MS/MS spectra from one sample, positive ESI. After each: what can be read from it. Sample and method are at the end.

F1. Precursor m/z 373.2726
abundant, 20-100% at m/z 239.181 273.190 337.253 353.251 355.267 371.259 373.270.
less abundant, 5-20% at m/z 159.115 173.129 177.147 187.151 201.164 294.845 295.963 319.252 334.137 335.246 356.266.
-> Losses from the precursor: 2 H2O to 337.253. Formula: undetermined. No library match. RT = 5.5 min

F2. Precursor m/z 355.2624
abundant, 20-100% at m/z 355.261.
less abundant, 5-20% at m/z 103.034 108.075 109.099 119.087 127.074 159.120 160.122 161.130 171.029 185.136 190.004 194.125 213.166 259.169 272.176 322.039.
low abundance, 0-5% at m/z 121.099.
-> The ion is C24H35O2+. This scan alone may not settle the call. RT = 5.4 min

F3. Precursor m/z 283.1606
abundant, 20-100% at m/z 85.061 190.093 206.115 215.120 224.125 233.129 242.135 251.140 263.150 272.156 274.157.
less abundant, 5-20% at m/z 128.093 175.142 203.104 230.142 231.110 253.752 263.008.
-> Best ion formula, uncertain: C12H24N2NaO4+. This scan alone may not settle the call. Some main peaks are unassigned, so the spectrum may be mixed. RT = 5.3 min

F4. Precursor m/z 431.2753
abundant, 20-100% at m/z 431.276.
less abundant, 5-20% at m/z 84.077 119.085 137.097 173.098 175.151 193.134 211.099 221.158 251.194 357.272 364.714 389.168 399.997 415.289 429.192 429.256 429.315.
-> The ion is C24H40NaO5+. This scan alone may not settle the call. RT = 5.7 min

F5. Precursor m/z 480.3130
abundant, 20-100% at m/z 317.181 [C19H27NOS+•] 335.192 [C19H29NO2S+•] 335.239 [C21H35OS+ (C6H11NO3 lost)] 353.201 [C19H31NO3S+•] 444.292 [C27H42NO2S+ (2 H2O lost)] 462.307 463.303 480.312 [C27H46NO4S+ precursor].
less abundant, 5-20% at m/z 131.090 [C7H15S+] 209.133 [C16H17+] 239.143 [C17H19O+] 243.139 [C16H19O2+] 259.993 307.244 [C20H35S+ (C7H11NO4 lost)] 354.205 371.203 426.281 [C27H40NOS+ (3 H2O lost)] 445.307.
-> Best ion formula, uncertain: C27H46NO4S+. RT = 5.5 min

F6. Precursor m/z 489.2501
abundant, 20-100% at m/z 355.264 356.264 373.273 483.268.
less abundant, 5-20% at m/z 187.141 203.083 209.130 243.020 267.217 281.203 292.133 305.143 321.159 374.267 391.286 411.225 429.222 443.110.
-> Best ion formula, uncertain: C24H41O8S+. Some main peaks are unassigned, so the spectrum may be mixed. RT = 4.9 min

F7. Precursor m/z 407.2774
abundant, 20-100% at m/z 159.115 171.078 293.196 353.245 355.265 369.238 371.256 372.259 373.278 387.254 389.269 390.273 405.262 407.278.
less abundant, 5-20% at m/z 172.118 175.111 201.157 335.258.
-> The ion is C24H39O5+. Some main peaks are unassigned, so the spectrum may be mixed. RT = 4.9 min

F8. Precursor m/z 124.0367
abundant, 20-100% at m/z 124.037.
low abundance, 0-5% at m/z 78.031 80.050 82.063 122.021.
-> Likely formula C4H7NO2 ([M+Na]+, ion C4H7NNaO2+). RT = 5.3 min

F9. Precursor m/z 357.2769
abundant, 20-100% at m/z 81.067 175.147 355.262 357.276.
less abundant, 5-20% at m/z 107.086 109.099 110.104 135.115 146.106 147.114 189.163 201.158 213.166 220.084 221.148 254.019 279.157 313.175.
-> Best ion formula, uncertain: C24H37O2+. RT = 5.7 min

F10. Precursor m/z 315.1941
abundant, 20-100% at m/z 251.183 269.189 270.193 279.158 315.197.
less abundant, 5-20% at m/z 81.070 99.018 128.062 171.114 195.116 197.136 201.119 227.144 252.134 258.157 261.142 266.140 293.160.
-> Likely formula C20H26O3 ([M+H]+, ion C20H27O3+). Some main peaks are unassigned, so the spectrum may be mixed. RT = 5.2 min

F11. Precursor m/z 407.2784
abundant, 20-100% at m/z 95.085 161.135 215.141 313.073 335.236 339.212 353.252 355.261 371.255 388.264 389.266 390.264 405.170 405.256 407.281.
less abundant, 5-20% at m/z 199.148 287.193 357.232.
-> The ion is C24H39O5+. Some main peaks are unassigned, so the spectrum may be mixed. RT = 5.6 min

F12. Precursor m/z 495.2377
abundant, 20-100% at m/z 397.271 [C24H38NaO3+ (H2O4S lost)].
less abundant, 5-20% at m/z 187.113 261.189 [C14H29O2S+] 277.056 335.188 [C16H31O5S+ (C8H9NaO2 lost)] 336.197 351.153 398.274.
low abundance, 0-5% at m/z 131.013 144.082 153.085 174.025 323.342 332.163 374.186 441.227 465.238 493.234.
-> Best ion formula, uncertain: C24H40NaO7S+. This scan alone may not settle the call. RT = 5.6 min

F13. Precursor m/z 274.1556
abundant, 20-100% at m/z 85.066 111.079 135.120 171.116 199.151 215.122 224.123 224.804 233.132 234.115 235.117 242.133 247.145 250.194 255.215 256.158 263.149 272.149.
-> Losses from the precursor: HCN to 247.145. Formula: undetermined. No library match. RT = 5.3 min

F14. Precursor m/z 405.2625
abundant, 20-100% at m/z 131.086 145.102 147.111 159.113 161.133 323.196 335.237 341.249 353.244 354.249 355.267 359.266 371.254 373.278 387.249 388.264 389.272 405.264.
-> The ion is C24H37O5+. This scan alone may not settle the call. RT = 5.5 min

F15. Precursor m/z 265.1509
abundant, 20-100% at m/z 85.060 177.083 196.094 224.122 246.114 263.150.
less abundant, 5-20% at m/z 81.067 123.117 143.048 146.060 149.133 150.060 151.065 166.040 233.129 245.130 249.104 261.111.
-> Small ions: 123.117 C9H15+. Formula: undetermined. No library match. RT = 5.0 min

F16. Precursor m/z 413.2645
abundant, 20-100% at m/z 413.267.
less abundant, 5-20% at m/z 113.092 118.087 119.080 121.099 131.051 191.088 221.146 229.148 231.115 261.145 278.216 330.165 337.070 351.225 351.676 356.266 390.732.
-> Best ion formula, uncertain: C24H38NaO4+. This scan alone may not settle the call. RT = 4.9 min

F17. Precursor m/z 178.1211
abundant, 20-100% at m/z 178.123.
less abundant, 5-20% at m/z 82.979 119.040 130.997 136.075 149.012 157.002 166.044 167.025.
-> Best ion formula, uncertain: C11H16NO+. This scan alone may not settle the call. RT = 5.0 min

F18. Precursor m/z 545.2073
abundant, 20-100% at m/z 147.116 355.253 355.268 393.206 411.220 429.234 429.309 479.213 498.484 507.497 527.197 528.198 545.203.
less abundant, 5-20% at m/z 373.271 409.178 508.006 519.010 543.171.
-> Losses from the precursor: H2O to 527.197. Formula: undetermined. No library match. RT = 4.9 min

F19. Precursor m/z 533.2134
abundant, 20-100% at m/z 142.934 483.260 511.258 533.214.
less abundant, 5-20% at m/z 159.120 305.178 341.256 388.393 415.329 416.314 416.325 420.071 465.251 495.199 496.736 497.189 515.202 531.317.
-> Best ion formula, uncertain: C29H34NaO8+. Some main peaks are unassigned, so the spectrum may be mixed. RT = 4.9 min

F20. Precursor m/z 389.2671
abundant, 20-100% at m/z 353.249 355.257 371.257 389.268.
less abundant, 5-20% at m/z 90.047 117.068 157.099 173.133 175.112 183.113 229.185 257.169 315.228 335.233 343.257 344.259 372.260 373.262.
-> The ion is C24H37O4+. RT = 5.6 min

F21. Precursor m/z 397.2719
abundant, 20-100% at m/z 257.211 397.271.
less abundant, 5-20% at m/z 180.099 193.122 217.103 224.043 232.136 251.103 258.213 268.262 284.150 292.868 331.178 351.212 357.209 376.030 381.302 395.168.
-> Best ion formula, uncertain: C24H38NaO3+. This ion alone may not settle the call. RT = 5.7 min

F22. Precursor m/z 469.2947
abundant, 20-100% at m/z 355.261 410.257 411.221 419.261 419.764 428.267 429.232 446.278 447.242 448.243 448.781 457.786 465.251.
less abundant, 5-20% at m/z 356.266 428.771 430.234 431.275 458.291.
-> Best ion formula, uncertain: C27H42NaO5+. This ion alone may not settle the call. Some main peaks are unassigned, so the spectrum may be mixed. RT = 5.1 min

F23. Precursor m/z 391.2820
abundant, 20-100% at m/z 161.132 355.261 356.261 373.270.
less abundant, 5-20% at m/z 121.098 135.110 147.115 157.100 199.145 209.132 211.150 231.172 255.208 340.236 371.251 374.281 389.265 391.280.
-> The ion is C24H39O4+. RT = 5.6 min

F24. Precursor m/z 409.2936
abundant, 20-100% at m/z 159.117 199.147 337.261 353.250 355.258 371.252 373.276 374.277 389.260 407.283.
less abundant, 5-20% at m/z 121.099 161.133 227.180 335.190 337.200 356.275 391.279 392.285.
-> Likely formula C24H40O5 ([M+H]+, ion C24H41O5+). RT = 5.5 min

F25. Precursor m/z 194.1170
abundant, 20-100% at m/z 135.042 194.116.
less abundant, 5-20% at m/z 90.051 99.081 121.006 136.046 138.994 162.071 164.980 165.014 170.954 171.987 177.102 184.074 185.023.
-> Best ion formula, uncertain: C11H16NO2+. RT = 5.0 min

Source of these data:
Sample origin: Mus musculus
Instrument: maXis
Study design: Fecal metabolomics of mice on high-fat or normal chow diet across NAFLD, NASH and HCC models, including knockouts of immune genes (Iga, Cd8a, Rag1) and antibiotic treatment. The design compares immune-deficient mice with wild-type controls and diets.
Sample: strain: C57Bl/6; health: NASH, HCC, no IgA; method: reverse phase C18, ESI positive, maXis Impact HD; treatment: high-fat diet; material: feces; extract: ethanol-water (9:1); genotype: Iga knockout; time: 11 months; antibiotics: none
Study: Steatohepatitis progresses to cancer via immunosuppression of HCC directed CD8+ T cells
